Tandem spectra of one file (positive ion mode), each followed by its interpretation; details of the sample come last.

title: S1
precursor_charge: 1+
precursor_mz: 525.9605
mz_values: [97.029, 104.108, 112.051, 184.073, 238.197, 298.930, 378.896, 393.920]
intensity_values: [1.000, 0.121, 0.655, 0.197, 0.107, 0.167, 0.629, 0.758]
Precursor loses C5H8O4 to 393.920. Low-mass fragments fit 112.051 C4H6N3O+, 104.108 C5H14NO+, 97.029 C5H5O2+.

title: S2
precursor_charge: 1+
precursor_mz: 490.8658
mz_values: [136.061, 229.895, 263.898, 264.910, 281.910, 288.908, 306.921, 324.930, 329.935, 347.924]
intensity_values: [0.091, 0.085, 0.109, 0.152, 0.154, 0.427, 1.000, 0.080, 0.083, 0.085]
Reads as inorganic or metal-containing ion.

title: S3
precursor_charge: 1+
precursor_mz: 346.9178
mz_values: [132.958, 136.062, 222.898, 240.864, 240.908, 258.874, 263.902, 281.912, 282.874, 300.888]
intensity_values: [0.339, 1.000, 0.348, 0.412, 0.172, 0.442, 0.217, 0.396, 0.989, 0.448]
Reads as inorganic or metal-containing ion.

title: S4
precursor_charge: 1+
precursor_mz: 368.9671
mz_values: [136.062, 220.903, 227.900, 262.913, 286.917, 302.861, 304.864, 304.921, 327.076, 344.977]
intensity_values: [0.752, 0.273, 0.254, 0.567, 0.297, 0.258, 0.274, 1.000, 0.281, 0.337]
Reads as inorganic or metal-containing ion.

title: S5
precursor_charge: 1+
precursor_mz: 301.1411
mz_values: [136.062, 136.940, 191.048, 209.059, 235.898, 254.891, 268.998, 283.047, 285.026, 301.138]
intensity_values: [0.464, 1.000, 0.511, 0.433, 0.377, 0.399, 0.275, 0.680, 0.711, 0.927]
Low-mass fragments fit 136.062 C5H6N5+.

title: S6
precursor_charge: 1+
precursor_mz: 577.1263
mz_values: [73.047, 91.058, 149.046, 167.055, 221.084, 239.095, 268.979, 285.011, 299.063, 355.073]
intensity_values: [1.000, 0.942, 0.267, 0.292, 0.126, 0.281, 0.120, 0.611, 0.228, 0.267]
Reads as siloxane background ion.

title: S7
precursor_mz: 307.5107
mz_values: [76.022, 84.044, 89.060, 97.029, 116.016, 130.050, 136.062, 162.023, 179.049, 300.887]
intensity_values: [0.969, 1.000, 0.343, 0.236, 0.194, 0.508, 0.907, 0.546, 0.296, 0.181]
Low-mass fragments fit 97.029 C5H5O2+, 89.060 C4H9O2+, 84.044 C4H6NO+.

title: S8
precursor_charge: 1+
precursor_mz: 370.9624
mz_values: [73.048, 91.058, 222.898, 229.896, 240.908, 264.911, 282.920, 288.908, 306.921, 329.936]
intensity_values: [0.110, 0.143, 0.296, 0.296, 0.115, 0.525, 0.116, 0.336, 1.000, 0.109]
Reads as inorganic or metal-containing ion.

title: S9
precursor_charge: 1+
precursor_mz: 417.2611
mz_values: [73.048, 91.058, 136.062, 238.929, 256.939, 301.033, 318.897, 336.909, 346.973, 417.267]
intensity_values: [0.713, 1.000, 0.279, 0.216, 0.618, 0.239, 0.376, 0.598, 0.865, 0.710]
Low-mass fragments fit 136.062 C5H6N5+.

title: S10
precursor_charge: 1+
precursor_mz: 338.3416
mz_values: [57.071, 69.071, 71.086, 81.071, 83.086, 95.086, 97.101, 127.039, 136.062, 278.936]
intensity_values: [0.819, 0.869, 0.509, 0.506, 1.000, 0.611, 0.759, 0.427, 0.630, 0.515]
Tentatively the lipid FA 22:1 amide (C22H43NO, [M+H]+).
Assigned peaks: 57.071: C4H9+; 69.071: C5H9+; 71.086: C5H11+; 81.071: C6H9+; 83.086: C6H11+; 95.086: C7H11+; 97.101: C7H13+

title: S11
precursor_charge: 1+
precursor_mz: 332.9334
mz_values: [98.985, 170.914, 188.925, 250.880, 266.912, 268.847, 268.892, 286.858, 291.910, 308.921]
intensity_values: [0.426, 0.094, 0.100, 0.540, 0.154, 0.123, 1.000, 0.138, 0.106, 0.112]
Reads as inorganic or metal-containing ion.

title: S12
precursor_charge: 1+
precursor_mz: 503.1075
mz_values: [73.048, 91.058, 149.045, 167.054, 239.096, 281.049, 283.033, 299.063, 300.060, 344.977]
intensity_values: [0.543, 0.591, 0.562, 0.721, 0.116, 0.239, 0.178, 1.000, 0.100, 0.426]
Low-mass fragments fit 149.045 C5H9O5+.

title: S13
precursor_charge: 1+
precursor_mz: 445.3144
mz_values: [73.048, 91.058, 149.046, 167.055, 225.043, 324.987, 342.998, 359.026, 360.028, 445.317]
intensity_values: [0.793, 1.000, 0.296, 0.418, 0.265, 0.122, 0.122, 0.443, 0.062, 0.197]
Reads as siloxane background ion.

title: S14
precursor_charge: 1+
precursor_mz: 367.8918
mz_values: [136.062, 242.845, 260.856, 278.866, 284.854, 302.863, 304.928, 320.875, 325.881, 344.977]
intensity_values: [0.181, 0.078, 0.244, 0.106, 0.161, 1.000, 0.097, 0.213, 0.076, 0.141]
Reads as inorganic or metal-containing ion.

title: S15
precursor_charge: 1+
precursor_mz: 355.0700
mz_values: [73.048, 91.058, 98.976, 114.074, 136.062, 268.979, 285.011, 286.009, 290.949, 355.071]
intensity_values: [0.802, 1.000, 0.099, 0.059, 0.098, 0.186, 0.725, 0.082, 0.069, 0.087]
Reads as siloxane background ion.

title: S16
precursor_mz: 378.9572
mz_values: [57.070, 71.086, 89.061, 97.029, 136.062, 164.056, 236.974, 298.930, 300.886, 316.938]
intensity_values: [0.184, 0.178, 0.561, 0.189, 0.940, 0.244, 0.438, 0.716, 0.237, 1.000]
Low-mass fragments fit 136.062 C5H6N5+, 97.029 C5H5O2+, 89.061 C4H9O2+, 71.086 C5H11+, 57.070 C4H9+.

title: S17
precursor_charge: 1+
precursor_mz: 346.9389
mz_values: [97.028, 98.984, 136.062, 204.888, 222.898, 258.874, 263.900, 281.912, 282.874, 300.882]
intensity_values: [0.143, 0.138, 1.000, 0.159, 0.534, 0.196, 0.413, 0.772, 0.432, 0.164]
Reads as inorganic or metal-containing ion.

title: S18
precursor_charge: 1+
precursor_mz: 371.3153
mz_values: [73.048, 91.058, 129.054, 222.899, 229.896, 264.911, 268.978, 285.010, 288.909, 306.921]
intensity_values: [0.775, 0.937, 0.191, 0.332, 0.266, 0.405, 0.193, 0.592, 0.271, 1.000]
Not annotated.

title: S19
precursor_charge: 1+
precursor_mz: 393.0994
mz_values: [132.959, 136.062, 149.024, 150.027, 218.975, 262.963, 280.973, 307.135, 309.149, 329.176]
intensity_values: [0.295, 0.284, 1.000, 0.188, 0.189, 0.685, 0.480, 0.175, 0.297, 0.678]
Low-mass fragments fit 136.062 C5H6N5+.

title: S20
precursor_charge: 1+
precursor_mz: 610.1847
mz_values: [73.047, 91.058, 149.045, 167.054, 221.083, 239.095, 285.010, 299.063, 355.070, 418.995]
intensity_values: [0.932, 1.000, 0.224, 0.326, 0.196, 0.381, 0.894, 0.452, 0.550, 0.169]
Reads as siloxane background ion.

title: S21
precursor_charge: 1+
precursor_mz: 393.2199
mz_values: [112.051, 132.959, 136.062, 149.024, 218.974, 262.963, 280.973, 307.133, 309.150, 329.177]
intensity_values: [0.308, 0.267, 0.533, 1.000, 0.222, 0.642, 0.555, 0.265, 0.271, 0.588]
Low-mass fragments fit 136.062 C5H6N5+, 112.051 C4H6N3O+.

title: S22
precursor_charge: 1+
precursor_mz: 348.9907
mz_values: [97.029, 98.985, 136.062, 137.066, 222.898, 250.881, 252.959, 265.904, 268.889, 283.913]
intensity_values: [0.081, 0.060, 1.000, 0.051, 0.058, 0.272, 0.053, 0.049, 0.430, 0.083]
Best ion formula, uncertain: C9H18Cl3NaO4P+. Another ion of the same compound would help confirm this.

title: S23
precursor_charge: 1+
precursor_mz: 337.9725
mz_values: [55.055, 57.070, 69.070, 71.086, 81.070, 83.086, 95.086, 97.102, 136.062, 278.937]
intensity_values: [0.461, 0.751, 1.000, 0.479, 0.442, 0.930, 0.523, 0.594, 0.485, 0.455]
Low-mass fragments fit 136.062 C5H6N5+, 97.102 C7H13+, 95.086 C7H11+, 83.086 C6H11+, 81.070 C6H9+, 71.086 C5H11+, 69.070 C5H9+, 57.070 C4H9+, 55.055 C4H7+.

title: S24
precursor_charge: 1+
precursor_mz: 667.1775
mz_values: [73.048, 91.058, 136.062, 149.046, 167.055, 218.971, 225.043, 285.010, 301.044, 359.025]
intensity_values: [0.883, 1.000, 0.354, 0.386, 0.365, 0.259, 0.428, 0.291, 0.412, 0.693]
Reads as siloxane background ion.

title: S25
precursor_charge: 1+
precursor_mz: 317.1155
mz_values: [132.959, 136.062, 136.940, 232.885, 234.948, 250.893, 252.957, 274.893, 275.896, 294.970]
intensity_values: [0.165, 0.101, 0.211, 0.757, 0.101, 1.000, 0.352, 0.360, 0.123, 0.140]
Low-mass fragments fit 136.062 C5H6N5+.

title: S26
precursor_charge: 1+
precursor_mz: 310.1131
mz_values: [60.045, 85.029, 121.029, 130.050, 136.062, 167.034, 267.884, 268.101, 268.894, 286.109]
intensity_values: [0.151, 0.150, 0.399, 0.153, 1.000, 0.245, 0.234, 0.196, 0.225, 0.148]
Precursor loses C6H12O6 to 130.050. Low-mass fragments fit 136.062 C5H6N5+, 130.050 C5H8NO3+, 85.029 C4H5O2+, 60.045 C2H6NO+.

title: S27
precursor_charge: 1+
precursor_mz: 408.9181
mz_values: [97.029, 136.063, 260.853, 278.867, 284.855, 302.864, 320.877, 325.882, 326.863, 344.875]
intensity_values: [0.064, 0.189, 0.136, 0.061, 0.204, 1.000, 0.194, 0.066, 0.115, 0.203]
Reads as inorganic or metal-containing ion.

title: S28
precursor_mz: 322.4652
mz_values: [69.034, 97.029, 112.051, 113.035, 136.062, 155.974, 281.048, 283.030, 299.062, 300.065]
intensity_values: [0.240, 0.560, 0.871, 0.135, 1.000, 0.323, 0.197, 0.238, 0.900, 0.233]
Low-mass fragments fit 113.035 C4H5N2O2+, 112.051 C4H6N3O+, 97.029 C5H5O2+, 69.034 C4H5O+.

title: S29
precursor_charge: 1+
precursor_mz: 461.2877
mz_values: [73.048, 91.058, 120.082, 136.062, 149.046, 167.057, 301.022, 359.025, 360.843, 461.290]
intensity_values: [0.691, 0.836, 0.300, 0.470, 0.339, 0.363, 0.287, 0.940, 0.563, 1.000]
Low-mass fragments fit 167.057 C6H7N4O2+, 136.062 C5H6N5+, 120.082 C8H10N+.

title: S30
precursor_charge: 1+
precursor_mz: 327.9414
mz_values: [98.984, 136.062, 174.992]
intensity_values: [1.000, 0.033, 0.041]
Reads as inorganic or metal-containing ion.

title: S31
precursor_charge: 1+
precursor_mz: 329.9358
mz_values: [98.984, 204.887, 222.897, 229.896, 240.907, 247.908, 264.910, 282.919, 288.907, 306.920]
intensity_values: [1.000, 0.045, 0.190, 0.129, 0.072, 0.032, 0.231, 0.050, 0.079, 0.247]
Reads as inorganic or metal-containing ion.

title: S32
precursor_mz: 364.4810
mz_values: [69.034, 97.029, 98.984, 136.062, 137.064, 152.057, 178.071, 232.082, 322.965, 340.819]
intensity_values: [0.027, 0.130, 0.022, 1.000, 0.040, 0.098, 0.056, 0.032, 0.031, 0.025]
Low-mass fragments fit 136.062 C5H6N5+, 97.029 C5H5O2+.

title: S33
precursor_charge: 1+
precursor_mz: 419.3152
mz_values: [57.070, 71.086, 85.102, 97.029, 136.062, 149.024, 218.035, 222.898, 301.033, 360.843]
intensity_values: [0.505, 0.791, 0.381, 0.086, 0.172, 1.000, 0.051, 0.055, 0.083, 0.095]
Tentative formulas, best first: C26H43O4+ (score 0.88, explains 62%). Top candidate: [M+H]+ of C26H42O4. Assuming C26H43O4+: fragment formulas: 149.024 C8H5O3+, 97.029 C5H5O2+, 85.102 C6H13+, 71.086 C5H11+, 57.070 C4H9+.

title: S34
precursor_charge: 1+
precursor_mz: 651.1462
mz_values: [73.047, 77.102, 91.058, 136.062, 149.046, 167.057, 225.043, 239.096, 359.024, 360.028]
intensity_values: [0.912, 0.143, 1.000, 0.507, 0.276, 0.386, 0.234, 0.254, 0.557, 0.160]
Reads as siloxane background ion.

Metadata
Source given for the study: Rattus norvegicus
Instrument: Thermo Q Exactive HF-X Orbitrap
Method: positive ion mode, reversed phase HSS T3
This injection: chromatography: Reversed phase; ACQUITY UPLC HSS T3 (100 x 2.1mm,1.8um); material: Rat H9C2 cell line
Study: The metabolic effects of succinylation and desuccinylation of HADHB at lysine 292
